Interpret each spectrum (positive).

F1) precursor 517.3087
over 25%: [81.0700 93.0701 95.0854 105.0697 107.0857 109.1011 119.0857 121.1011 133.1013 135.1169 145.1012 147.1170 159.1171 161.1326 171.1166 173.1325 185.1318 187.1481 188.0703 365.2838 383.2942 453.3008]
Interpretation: Small ions: 173.1325 C13H17+, 171.1166 C13H15+, 161.1326 C12H17+, 159.1171 C12H15+, 135.1169 C10H15+, 119.0857 C9H11+, 109.1011 C8H13+, 107.0857 C8H11+, 105.0697 C8H9+, 95.0854 C7H11+, 93.0701 C7H9+, 81.0700 C6H9+. Formula candidates: C29H45N2O4S+ 0.28. tR 248 s.

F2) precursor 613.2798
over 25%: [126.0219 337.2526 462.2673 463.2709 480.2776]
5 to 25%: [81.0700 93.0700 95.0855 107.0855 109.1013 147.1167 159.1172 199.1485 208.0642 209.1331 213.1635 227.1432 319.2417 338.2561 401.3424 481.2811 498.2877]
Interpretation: Tentatively 3-Sulfocholyltaurine, CC(CCC(=O)NCCS(=O)(=O)O)C1CCC2C3C(O)CC4CC(OS(=O)(=O)O)CCC4(C)C3CC(O)C12C or a related isomer (C26H45NO10S2, [M+NH4]+). Class: Steroids and steroid derivatives. tR 249 s.
Chance of each structure for C26H45NO10S2 [M+NH4]+: 0.28 3-Sulfocholyltaurine, CC(CCC(=O)NCCS(=O)(=O)O)C1CCC2C3C(O)CC4CC(OS(=O)(=O)O)CCC4(C)C3CC(O)C12C; 0.14 CC(CCC(=O)NCCS(=O)(=O)O)C1CCC2C3C(OS(=O)(=O)O)CC4CC(O)CCC4(C)C3CC(O)C12C; 0.03 CC(CCC(=O)NCCS(=O)(=O)O)C1CCC2C3C(O)CC4CC(O)CCC4(C)C3CC(OS(=O)(=O)O)C12C (in silico); 0.55 not listed
Assigned peaks: 81.0700 = C6H9+; 93.0700 = C7H9+; 95.0855 = C7H11+; 107.0855 = C8H11+; 109.1013 = C8H13+; 126.0219 = C2H8NO3S+; 159.1172 = C12H15+; 199.1485 = C15H19+; 208.0642 = C7H14NO4S+; 213.1635 = C16H21+; 227.1432 = C16H19O+; 401.3424 = C24H49O2S+; 462.2673 = C22H40NO9+; 480.2776 = C22H42NO10+

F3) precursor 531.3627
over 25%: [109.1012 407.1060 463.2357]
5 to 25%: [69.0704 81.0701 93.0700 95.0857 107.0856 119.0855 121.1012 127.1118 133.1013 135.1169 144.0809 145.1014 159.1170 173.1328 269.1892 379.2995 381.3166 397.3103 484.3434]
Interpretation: Ion formula probably C30H52NaO6+. A better scan would help confirm this. tR 249 s.
Assigned peaks: 69.0704 = C5H9+; 81.0701 = C6H9+; 93.0700 = C7H9+; 95.0857 = C7H11+; 107.0856 = C8H11+; 109.1012 = C8H13+; 119.0855 = C9H11+; 127.1118 = C8H15O+; 135.1169 = C10H15+; 159.1170 = C12H15+; 173.1328 = C13H17+; 381.3166 = C27H41O+; 397.3103 = C27H41O2+

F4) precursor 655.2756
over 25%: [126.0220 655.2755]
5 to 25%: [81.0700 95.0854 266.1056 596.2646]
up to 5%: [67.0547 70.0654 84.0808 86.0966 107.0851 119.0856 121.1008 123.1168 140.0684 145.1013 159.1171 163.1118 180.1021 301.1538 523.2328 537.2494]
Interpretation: Small ions: 159.1171 C12H15+, 123.1168 C9H15+, 119.0856 C9H11+, 107.0851 C8H11+, 95.0854 C7H11+, 86.0966 C5H12N+, 84.0808 C5H10N+, 81.0700 C6H9+, 70.0654 C4H8N+, 67.0547 C5H7+. tR 251 s.

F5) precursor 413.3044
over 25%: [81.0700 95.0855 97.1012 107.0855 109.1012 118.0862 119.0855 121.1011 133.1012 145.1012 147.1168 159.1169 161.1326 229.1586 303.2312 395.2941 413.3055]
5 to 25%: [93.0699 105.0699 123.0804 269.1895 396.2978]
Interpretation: Ion formula C27H41O3+; adduct and structure open. Class: Steroids and steroid derivatives. tR 252 s.
Chance of each structure for C27H40O3 [M+H]+: 0.10 Calcipotriol, C=C1C(=CC=C2CCCC3(C)C2CCC3C(C)C=CC(O)C2CC2)CC(O)CC1O; 0.90 not listed
Assigned peaks: 81.0700 = C6H9+; 93.0699 = C7H9+; 95.0855 = C7H11+; 97.1012 = C7H13+; 105.0699 = C8H9+; 107.0855 = C8H11+; 109.1012 = C8H13+; 119.0855 = C9H11+; 123.0804 = C8H11O+; 159.1169 = C12H15+; 161.1326 = C12H17+; 229.1586 = C16H21O+; 269.1895 = C19H25O+; 303.2312 = C20H31O2+; 395.2941 = C27H39O2+ (loss of H2O); 413.3055 = precursor

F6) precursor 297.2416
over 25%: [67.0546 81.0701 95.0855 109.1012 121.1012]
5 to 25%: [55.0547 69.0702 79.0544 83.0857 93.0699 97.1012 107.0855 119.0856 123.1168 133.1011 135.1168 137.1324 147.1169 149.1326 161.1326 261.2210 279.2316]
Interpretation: A weak lead: FA 18:1;O2, C18H34O4, [M+H-H2O]+. tR 252 s.
Assigned peaks: 55.0547 = C4H7+; 67.0546 = C5H7+; 69.0702 = C5H9+; 79.0544 = C6H7+; 81.0701 = C6H9+; 83.0857 = C6H11+; 93.0699 = C7H9+; 95.0855 = C7H11+; 97.1012 = C7H13+; 107.0855 = C8H11+; 109.1012 = C8H13+; 119.0856 = C9H11+; 123.1168 = C9H15+; 135.1168 = C10H15+; 137.1324 = C10H17+; 149.1326 = C11H17+; 161.1326 = C12H17+; 261.2210 = C18H29O+ (loss of 2 H2O); 279.2316 = C18H31O2+ (loss of H2O)

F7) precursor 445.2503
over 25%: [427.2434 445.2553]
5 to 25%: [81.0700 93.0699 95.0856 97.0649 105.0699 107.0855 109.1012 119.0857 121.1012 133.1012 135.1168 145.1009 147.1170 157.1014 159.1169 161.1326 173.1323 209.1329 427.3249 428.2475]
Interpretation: Small ions: 173.1323 C13H17+, 161.1326 C12H17+, 159.1169 C12H15+, 157.1014 C12H13+, 135.1168 C10H15+, 119.0857 C9H11+, 109.1012 C8H13+, 107.0855 C8H11+, 105.0699 C8H9+, 95.0856 C7H11+, 93.0699 C7H9+, 81.0700 C6H9+. Formula candidates: C25H37N2O3S+ 0.10. tR 253 s.

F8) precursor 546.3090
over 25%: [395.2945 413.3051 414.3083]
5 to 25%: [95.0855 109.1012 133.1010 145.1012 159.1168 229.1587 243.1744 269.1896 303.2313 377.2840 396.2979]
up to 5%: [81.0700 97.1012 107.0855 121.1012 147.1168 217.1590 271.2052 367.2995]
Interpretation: Ion formula probably C27H48NO8S+. tR 253 s.

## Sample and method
Source: Mus musculus
Acquired on: Q Exactive
Preparation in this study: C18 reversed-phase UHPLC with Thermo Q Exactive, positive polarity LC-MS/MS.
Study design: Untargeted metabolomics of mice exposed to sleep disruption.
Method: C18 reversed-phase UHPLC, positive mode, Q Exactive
Treatment: sleep disruption (group not specified)
Strain: C57BL/6N
Title: ONR MouseStudy
